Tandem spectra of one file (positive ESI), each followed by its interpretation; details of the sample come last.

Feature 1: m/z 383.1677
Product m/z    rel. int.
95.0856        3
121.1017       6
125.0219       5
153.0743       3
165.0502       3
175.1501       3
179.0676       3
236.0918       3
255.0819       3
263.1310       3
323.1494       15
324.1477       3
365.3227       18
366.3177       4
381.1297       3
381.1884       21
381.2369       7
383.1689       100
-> Tentative composition C17H28NaO8+. This scan alone may not settle the call. Retention time: 4.6 min.

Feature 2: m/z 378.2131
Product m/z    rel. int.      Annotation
99.0472        11
121.1000       100            C9H13+
147.0817       10
161.1293       12
177.1252       22
181.1263       12
185.0956       12             C13H13O+
237.1480       11             C14H21O3+
239.1755       15
279.0717       10
299.2398       10
301.1631       95             C15H25O6+ (loss of C2H7NO2)
302.1725       13
315.1447       11             C15H23O7+ (loss of C2H9NO)
319.1519       43
344.2584       18
345.2620       12
361.2852       59
-> Ion formula C17H32NO8+; adduct and structure open. This scan alone may not settle the call. Retention time: 4.6 min.

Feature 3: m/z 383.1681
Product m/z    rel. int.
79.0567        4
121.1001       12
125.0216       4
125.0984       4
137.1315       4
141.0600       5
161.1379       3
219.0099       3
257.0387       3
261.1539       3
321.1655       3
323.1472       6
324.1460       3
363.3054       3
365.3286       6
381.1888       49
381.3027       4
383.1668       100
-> Tentative composition C17H28NaO8+. This scan alone may not settle the call. Retention time: 4.6 min.

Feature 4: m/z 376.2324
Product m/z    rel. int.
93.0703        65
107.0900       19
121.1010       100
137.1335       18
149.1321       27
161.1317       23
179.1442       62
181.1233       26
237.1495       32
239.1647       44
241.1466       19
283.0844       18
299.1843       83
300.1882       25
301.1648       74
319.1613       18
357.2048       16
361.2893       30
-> Tentative composition C18H34NO7+. Retention time: 4.7 min.

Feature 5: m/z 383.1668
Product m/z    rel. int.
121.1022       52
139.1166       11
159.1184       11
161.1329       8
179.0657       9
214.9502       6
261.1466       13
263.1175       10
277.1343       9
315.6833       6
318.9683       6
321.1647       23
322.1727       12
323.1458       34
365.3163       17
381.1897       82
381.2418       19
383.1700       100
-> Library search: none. Formula: undetermined. Neutral losses: C2H4O2 to 323.1458. Fragments with one fitting formula: 161.1329 C12H17+. Retention time: 4.7 min.

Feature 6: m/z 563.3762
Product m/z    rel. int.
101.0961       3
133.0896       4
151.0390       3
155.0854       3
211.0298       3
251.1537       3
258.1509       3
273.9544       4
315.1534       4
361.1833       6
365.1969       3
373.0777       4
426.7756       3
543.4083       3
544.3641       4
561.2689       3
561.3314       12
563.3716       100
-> Ion formula C27H56NaO10+; adduct and structure open. Another ion of the same compound would help confirm this. Retention time: 4.7 min.

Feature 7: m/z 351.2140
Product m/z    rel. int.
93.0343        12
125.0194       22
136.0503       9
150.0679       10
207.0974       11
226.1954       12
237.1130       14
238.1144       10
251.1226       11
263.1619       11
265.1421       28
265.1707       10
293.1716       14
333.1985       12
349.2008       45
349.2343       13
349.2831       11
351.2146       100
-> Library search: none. Formula: undetermined. Fragments with one fitting formula: 93.0343 C6H5O+. Retention time: 4.7 min.

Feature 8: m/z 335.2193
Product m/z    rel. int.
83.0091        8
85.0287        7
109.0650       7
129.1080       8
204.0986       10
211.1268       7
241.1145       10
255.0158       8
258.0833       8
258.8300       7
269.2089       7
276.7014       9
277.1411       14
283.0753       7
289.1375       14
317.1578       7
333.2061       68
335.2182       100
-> Tentative composition C18H32NaO4+. Retention time: 4.7 min.

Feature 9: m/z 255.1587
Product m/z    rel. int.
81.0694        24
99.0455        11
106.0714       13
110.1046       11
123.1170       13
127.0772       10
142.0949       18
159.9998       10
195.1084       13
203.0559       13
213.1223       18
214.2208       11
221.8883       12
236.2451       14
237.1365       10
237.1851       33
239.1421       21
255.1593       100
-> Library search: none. Formula: undetermined. Neutral losses: C5H8O4 to 123.1170. Fragments with one fitting formula: 123.1170 C9H15+, 81.0694 C6H9+. Retention time: 4.7 min.

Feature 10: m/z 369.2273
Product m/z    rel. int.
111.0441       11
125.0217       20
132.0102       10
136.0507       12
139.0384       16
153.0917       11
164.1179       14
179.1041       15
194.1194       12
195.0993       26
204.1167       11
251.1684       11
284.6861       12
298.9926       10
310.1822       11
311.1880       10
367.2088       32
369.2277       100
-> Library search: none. Formula: undetermined. Fragments with one fitting formula: 111.0441 C6H7O2+. Retention time: 4.8 min.

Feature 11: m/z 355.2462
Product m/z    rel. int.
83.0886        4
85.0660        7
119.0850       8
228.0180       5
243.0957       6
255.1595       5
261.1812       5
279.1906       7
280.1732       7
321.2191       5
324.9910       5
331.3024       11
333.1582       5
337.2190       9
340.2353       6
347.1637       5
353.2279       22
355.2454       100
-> Ion formula C18H36NaO5+; adduct and structure open. Another ion of the same compound would help confirm this. Retention time: 4.8 min.

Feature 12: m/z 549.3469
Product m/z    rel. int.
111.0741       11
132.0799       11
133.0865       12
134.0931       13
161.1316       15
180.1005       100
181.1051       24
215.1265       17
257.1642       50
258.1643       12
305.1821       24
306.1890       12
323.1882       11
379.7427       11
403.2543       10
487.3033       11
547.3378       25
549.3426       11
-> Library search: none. Formula: undetermined. Fragments with one fitting formula: 161.1316 C12H17+, 133.0865 C6H13O3+, 132.0799 C9H10N+. Retention time: 4.8 min.

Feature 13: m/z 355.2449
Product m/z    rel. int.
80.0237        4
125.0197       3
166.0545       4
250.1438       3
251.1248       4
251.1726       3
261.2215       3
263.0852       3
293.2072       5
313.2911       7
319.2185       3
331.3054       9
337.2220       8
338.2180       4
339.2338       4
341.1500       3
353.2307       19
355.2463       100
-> Tentative composition C18H36NaO5+. Another ion of the same compound would help confirm this. Retention time: 4.8 min.

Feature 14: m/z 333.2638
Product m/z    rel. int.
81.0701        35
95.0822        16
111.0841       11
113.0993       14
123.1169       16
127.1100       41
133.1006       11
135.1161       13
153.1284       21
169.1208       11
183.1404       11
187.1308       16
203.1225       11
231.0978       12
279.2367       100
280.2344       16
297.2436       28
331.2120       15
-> Ion formula C18H37O5+; adduct and structure open. This scan alone may not settle the call. Retention time: 4.8 min.

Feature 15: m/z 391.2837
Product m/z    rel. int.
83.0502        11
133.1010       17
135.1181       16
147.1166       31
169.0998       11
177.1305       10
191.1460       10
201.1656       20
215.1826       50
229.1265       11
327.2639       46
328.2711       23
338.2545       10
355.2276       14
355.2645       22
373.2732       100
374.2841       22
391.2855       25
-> Ion formula C24H39O4+; adduct and structure open. Retention time: 4.8 min.

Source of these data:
Species: Homo sapiens
Mass spectrometer: maXis impact HD
Preparation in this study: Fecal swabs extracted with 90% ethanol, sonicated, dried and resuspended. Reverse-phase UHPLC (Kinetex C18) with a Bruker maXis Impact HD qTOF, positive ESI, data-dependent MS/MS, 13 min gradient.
Material: stool (fecal swab)
Method: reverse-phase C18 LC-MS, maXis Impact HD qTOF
Extract: 90% ethanol-water
Data set: American Gut Phase 1 - Metabolomics
